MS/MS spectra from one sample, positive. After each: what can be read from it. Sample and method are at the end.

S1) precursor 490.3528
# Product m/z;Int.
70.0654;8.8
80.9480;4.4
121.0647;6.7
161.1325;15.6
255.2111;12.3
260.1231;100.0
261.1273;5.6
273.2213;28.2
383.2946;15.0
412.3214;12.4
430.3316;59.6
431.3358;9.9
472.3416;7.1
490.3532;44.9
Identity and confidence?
Ion C29H48NO5+, likely [M+H]+ of C29H47NO5; structure open. Likely class: Steroids and steroid derivatives. Observed at 4.4 min.
Structure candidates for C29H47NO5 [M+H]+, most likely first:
- 0.10 CC(=O)OC1CC(CO)CNC12OC1CC3C4CCC5CC(O)CCC5(C)C4CCC3(C)C1C2C (in silico)
- 0.90 something else
Assigned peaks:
- 490.3532 C29H48NO5+ precursor
- 472.3416 C29H46NO4+ loss of H2O
- 430.3316 C27H44NO3+ loss of C2H4O2
- 412.3214 C27H42NO2+ loss of C2H6O3
- 383.2946 C26H39O2+
- 273.2213 C19H29O+
- 255.2111 C19H27+
- 161.1325 C12H17+
- 121.0647 C8H9O+
- 70.0654 C4H8N+

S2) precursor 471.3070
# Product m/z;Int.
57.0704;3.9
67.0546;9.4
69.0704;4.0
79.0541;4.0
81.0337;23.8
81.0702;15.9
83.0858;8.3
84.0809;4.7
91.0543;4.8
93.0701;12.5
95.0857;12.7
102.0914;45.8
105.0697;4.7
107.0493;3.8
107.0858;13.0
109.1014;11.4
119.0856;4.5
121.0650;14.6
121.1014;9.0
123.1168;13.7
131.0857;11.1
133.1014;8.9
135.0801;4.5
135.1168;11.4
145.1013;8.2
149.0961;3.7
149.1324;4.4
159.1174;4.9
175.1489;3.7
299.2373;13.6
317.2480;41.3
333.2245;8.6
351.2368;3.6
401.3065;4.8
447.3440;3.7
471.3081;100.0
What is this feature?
Best ion formula, uncertain: C24H43N2O7+. This scan alone may not settle the call. Observed at 4.4 min.
Assigned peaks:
- 471.3081 C24H43N2O7+ precursor
- 351.2368 C17H35O7+
- 317.2480 C21H33O2+
- 299.2373 C21H31O+
- 175.1489 C13H19+
- 159.1174 C12H15+
- 149.1324 C11H17+
- 149.0961 C10H13O+
- 145.1013 C11H13+
- 135.1168 C10H15+
- 135.0801 C9H11O+
- 133.1014 C10H13+
- 131.0857 C10H11+
- 123.1168 C9H15+
- 121.1014 C9H13+
- 121.0650 C8H9O+
- 119.0856 C9H11+
- 109.1014 C8H13+
- 107.0858 C8H11+
- 107.0493 C7H7O+
- 105.0697 C8H9+
- 102.0914 C5H12NO+
- 95.0857 C7H11+
- 93.0701 C7H9+
- 91.0543 C7H7+
- 84.0809 C5H10N+
- 83.0858 C6H11+
- 81.0702 C6H9+
- 81.0337 C5H5O+
- 79.0541 C6H7+
- 69.0704 C5H9+
- 67.0546 C5H7+
- 57.0704 C4H9+

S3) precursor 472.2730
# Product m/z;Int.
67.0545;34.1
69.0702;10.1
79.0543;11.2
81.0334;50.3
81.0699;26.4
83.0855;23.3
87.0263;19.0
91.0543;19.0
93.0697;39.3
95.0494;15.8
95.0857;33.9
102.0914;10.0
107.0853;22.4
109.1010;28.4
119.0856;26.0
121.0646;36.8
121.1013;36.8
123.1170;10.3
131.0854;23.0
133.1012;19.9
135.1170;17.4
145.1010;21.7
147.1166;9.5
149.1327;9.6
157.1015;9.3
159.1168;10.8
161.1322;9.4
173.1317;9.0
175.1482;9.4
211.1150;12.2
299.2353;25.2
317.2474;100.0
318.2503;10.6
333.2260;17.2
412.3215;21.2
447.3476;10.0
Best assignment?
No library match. Candidate ion formulas, none certain: C24H42NO6S+, score 0.39. Small ions: 173.1317 C13H17+, 161.1322 C12H17+, 159.1168 C12H15+, 157.1015 C12H13+, 149.1327 C11H17+, 147.1166 C11H15+, 145.1010 C11H13+, 135.1170 C10H15+, 133.1012 C10H13+, 131.0854 C10H11+, 123.1170 C9H15+, 121.1013 C9H13+, 119.0856 C9H11+, 109.1010 C8H13+, 107.0853 C8H11+, 95.0857 C7H11+, 95.0494 C6H7O+, 93.0697 C7H9+, 91.0543 C7H7+, 83.0855 C6H11+, 81.0699 C6H9+, 79.0543 C6H7+, 69.0702 C5H9+, 67.0545 C5H7+. Observed at 4.4 min.

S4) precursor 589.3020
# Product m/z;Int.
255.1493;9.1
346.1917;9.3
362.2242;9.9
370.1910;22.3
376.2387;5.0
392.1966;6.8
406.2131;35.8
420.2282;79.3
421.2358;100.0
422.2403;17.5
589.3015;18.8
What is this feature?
Best ion formula, uncertain: C33H41N4O6+. This ion alone may not settle the call. Observed at 4.5 min.
Assigned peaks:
- 589.3015 C33H41N4O6+ precursor
- 420.2282 C25H30N3O3+
- 406.2131 C24H28N3O3+
- 392.1966 C23H26N3O3+
- 376.2387 C24H30N3O+
- 370.1910 C24H24N3O+
- 346.1917 C22H24N3O+
- 255.1493 C16H19N2O+

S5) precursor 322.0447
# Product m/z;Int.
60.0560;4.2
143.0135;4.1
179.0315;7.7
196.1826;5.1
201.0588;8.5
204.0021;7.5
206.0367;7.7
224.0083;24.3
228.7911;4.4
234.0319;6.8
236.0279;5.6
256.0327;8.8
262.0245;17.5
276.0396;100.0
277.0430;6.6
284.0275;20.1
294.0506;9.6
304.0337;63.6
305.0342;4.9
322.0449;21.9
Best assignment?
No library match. No confident formula. Losses from the precursor: H2O to 304.0337, CH2O2 to 276.0396, C2H4O2 to 262.0245. Observed at 4.5 min.

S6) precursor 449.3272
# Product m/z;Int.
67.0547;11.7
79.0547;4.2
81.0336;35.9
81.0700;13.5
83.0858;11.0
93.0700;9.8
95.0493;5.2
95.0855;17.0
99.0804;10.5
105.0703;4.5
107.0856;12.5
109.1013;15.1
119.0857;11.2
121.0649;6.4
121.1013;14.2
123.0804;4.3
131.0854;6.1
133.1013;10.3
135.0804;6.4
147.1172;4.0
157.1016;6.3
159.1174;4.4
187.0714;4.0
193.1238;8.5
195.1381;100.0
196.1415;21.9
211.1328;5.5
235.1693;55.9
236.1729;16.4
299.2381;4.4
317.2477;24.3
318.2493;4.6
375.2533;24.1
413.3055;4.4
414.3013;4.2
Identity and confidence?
Best ion formula, uncertain: C27H45O5+. This ion alone may not settle the call. Observed at 4.6 min.
Assigned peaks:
- 413.3055 C27H41O3+ loss of 2 H2O
- 375.2533 C23H35O4+ loss of C4H10O
- 317.2477 C21H33O2+
- 299.2381 C21H31O+
- 235.1693 C15H23O2+
- 211.1328 C12H19O3+
- 195.1381 C12H19O2+
- 159.1174 C12H15+
- 157.1016 C12H13+
- 147.1172 C11H15+
- 135.0804 C9H11O+
- 133.1013 C10H13+
- 131.0854 C10H11+
- 123.0804 C8H11O+
- 121.1013 C9H13+
- 121.0649 C8H9O+
- 119.0857 C9H11+
- 109.1013 C8H13+
- 107.0856 C8H11+
- 105.0703 C8H9+
- 99.0804 C6H11O+
- 95.0855 C7H11+
- 95.0493 C6H7O+
- 93.0700 C7H9+
- 83.0858 C6H11+
- 81.0700 C6H9+
- 81.0336 C5H5O+
- 79.0547 C6H7+
- 67.0547 C5H7+

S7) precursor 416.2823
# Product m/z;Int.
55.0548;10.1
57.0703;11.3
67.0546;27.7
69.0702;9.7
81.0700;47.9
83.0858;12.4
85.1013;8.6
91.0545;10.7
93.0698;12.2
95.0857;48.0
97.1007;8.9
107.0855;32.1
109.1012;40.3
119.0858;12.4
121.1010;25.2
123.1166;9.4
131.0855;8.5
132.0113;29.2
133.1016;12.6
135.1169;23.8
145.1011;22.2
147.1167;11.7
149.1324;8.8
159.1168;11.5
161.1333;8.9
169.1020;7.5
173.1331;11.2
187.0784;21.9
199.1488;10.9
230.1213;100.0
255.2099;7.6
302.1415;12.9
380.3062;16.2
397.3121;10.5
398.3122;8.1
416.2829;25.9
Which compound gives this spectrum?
Best ion formula, uncertain: C22H42NO4S+. Observed at 4.6 min.
Assigned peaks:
- 416.2829 C22H42NO4S+ precursor
- 302.1415 C14H24NO4S+
- 255.2099 C19H27+
- 230.1213 C11H20NO2S+
- 199.1488 C15H19+
- 187.0784 C9H15O2S+
- 173.1331 C13H17+
- 169.1020 C13H13+
- 161.1333 C12H17+
- 159.1168 C12H15+
- 149.1324 C11H17+
- 147.1167 C11H15+
- 145.1011 C11H13+
- 135.1169 C10H15+
- 133.1016 C10H13+
- 132.0113 C4H6NO2S+
- 131.0855 C10H11+
- 123.1166 C9H15+
- 121.1010 C9H13+
- 119.0858 C9H11+
- 109.1012 C8H13+
- 107.0855 C8H11+
- 97.1007 C7H13+
- 95.0857 C7H11+
- 93.0698 C7H9+
- 91.0545 C7H7+
- 85.1013 C6H13+
- 83.0858 C6H11+
- 81.0700 C6H9+
- 69.0702 C5H9+
- 67.0546 C5H7+
- 57.0703 C4H9+
- 55.0548 C4H7+

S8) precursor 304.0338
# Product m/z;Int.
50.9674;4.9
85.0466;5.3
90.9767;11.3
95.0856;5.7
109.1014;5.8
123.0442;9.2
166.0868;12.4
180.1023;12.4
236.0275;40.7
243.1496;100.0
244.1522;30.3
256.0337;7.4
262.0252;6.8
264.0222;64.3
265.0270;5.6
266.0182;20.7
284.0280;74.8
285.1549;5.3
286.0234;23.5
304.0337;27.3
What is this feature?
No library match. No confident formula. Losses from the precursor: H2O to 286.0234, HF to 284.0280. Small ions: 123.0442 C7H7O2+, 95.0856 C7H11+. Observed at 4.6 min.

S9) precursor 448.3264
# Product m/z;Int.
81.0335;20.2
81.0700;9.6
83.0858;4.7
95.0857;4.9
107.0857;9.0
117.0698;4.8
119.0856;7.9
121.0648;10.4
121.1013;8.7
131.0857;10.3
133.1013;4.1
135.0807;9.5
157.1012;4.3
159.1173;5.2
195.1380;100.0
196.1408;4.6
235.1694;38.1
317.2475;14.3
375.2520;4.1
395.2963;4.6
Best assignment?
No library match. Candidate ion formulas, none certain: C23H46NO7+, score 0.73. If C23H46NO7+: peaks explained: 317.2475 C21H33O2+, 235.1694 C15H23O2+, 195.1380 C12H19O2+, 159.1173 C12H15+, 157.1012 C12H13+, 135.0807 C9H11O+, 133.1013 C10H13+, 131.0857 C10H11+, 121.1013 C9H13+, 121.0648 C8H9O+, 119.0856 C9H11+, 117.0698 C9H9+, 107.0857 C8H11+, 95.0857 C7H11+, 83.0858 C6H11+, 81.0700 C6H9+, 81.0335 C5H5O+. Observed at 4.6 min.

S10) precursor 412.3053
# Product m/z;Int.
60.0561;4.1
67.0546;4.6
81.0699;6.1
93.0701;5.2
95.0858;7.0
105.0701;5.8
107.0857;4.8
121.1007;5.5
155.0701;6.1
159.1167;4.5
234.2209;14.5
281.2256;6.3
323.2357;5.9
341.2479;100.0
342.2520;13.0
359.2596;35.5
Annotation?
Tentatively Norcholic acid, CC(CC(=O)O)C1CCC2C3C(O)CC4CC(O)CCC4(C)C3CC(O)C12C (C23H38O5, [M+NH4]+). Likely class: Steroids and steroid derivatives. Observed at 4.6 min.
Structure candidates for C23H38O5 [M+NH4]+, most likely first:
- 0.51 Norcholic acid, CC(CC(=O)O)C1CCC2C3C(O)CC4CC(O)CCC4(C)C3CC(O)C12C
- 0.08 CC(CCC(=O)O)C1CCC2C1C(O)CC1C2C(O)CC2CC(O)CCC21C
- 0.05 CC(CCC(=O)O)C1CCC2C3C(O)CC4CC(O)CCC4C3CC(O)C12C
- 0.04 Noravicholic acid, CC(CC(=O)O)C1C(O)CC2C3C(O)CC4CC(O)CCC4(C)C3CCC21C
- 0.04 CC(CCC(=O)O)C1C(O)CC2C1CCC1C2C(O)CC2CC(O)CCC21C
- 0.28 something else
Assigned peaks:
- 359.2596 C23H35O3+ loss of 2 H2O + NH3
- 341.2479 C23H33O2+ loss of H9NO3
- 323.2357 C23H31O+ loss of H11NO4
- 281.2256 C21H29+
- 234.2209 C16H28N+
- 159.1167 C12H15+
- 155.0701 C8H11O3+
- 121.1007 C9H13+
- 107.0857 C8H11+
- 105.0701 C8H9+
- 95.0858 C7H11+
- 93.0701 C7H9+
- 81.0699 C6H9+
- 67.0546 C5H7+

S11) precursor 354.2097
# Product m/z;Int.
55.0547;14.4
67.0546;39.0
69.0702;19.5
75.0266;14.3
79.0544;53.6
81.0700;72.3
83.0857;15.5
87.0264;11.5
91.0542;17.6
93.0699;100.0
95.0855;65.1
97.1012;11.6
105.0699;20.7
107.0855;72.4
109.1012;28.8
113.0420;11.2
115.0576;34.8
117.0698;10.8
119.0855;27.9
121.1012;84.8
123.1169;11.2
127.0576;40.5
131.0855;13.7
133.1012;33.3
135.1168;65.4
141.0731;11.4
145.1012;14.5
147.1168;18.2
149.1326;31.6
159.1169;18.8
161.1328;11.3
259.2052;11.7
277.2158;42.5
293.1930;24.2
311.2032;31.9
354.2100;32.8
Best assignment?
Best ion formula, uncertain: C19H32NO3S+. Observed at 4.6 min.
Assigned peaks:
- 354.2100 C19H32NO3S+ precursor
- 311.2032 C18H31O2S+ loss of HNCO
- 293.1930 C18H29OS+ loss of CH3NO2
- 277.2158 C18H29O2+ loss of CH3NOS
- 259.2052 C18H27O+ loss of CH5NO2S
- 161.1328 C12H17+
- 159.1169 C12H15+
- 149.1326 C11H17+
- 147.1168 C11H15+
- 145.1012 C11H13+
- 141.0731 C8H13S+
- 135.1168 C10H15+
- 133.1012 C10H13+
- 131.0855 C10H11+
- 127.0576 C7H11S+
- 123.1169 C9H15+
- 121.1012 C9H13+
- 119.0855 C9H11+
- 117.0698 C9H9+
- 115.0576 C6H11S+
- 113.0420 C6H9S+
- 109.1012 C8H13+
- 107.0855 C8H11+
- 105.0699 C8H9+
- 97.1012 C7H13+
- 95.0855 C7H11+
- 93.0699 C7H9+
- 91.0542 C7H7+
- 87.0264 C4H7S+
- 83.0857 C6H11+
- 81.0700 C6H9+
- 79.0544 C6H7+
- 75.0266 C3H7S+
- 69.0702 C5H9+
- 67.0546 C5H7+
- 55.0547 C4H7+

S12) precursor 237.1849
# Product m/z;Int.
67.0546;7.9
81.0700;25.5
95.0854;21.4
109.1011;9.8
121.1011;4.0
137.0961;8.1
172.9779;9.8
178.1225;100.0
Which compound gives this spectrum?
Composition C15H25O2+; not identified further. Some main peaks are unassigned, so the spectrum may be mixed. Observed at 4.6 min.

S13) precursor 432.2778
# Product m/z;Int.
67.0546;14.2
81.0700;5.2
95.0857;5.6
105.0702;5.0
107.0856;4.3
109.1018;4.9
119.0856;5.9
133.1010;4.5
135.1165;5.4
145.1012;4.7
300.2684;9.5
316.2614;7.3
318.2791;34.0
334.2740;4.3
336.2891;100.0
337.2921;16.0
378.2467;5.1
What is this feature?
Best ion formula, uncertain: C22H42NO5S+. Observed at 4.7 min.
Assigned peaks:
- 378.2467 C22H36NO2S+ loss of 3 H2O
- 336.2891 C21H38NO2+ loss of CH4O3S
- 334.2740 C21H36NO2+ loss of CH6O3S
- 318.2791 C21H36NO+
- 300.2684 C21H34N+
- 145.1012 C11H13+
- 135.1165 C10H15+
- 133.1010 C10H13+
- 119.0856 C9H11+
- 109.1018 C8H13+
- 107.0856 C8H11+
- 105.0702 C8H9+
- 95.0857 C7H11+
- 81.0700 C6H9+
- 67.0546 C5H7+

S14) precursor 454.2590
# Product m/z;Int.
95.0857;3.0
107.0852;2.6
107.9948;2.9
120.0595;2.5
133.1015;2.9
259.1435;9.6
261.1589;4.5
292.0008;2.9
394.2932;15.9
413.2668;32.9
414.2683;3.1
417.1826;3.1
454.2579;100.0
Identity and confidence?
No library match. No confident formula. Small ions: 133.1015 C10H13+, 107.0852 C8H11+, 95.0857 C7H11+. Observed at 4.7 min.

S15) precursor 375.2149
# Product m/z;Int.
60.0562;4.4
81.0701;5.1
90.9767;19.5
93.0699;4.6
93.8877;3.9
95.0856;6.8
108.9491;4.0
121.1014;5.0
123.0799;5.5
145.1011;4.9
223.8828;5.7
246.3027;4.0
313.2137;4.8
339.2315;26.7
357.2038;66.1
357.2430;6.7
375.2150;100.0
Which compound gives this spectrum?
Ion C20H32NaO5+, likely [M+Na]+ of C20H32O5; structure open. Observed at 4.8 min.
Assigned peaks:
- 375.2150 C20H32NaO5+ precursor
- 357.2038 C20H30NaO4+ loss of H2O
- 313.2137 C19H30NaO2+ loss of CH2O3
- 145.1011 C11H13+
- 123.0799 C8H11O+
- 121.1014 C9H13+
- 95.0856 C7H11+
- 93.0699 C7H9+
- 81.0701 C6H9+

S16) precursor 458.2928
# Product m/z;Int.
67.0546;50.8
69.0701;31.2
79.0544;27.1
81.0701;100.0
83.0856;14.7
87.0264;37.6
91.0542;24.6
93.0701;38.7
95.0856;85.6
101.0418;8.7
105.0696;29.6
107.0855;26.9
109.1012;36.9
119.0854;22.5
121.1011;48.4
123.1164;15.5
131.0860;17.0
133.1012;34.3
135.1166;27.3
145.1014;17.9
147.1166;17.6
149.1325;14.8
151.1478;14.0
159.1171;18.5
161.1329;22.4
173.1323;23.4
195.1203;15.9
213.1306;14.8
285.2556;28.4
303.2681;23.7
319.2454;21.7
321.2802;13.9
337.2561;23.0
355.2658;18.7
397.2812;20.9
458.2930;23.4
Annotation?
Best ion formula, uncertain: C24H44NO5S+. Observed at 4.9 min.
Assigned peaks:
- 458.2930 C24H44NO5S+ precursor
- 397.2812 C22H39NO5+•
- 355.2658 C21H39O2S+
- 337.2561 C21H37OS+
- 321.2802 C21H37O2+
- 319.2454 C21H35S+
- 303.2681 C21H35O+
- 213.1306 C12H21OS+
- 195.1203 C12H19S+
- 173.1323 C13H17+
- 161.1329 C12H17+
- 159.1171 C12H15+
- 151.1478 C11H19+
- 149.1325 C11H17+
- 147.1166 C11H15+
- 145.1014 C11H13+
- 135.1166 C10H15+
- 133.1012 C10H13+
- 131.0860 C10H11+
- 123.1164 C9H15+
- 121.1011 C9H13+
- 119.0854 C9H11+
- 109.1012 C8H13+
- 107.0855 C8H11+
- 105.0696 C8H9+
- 101.0418 C5H9S+
- 95.0856 C7H11+
- 93.0701 C7H9+
- 91.0542 C7H7+
- 87.0264 C4H7S+
- 83.0856 C6H11+
- 81.0701 C6H9+
- 79.0544 C6H7+
- 69.0701 C5H9+
- 67.0546 C5H7+

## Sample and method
Species: Homo sapiens
Mass spectrometer: Q Exactive
Study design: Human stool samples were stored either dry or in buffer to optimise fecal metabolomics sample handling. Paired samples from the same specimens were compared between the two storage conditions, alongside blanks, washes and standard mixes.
Treatment: stored in buffer
Material: stool
Method: C18 RP UHPLC positive, Q Exactive
Title: Neurogerm Core buffer-stored samples.
MassIVE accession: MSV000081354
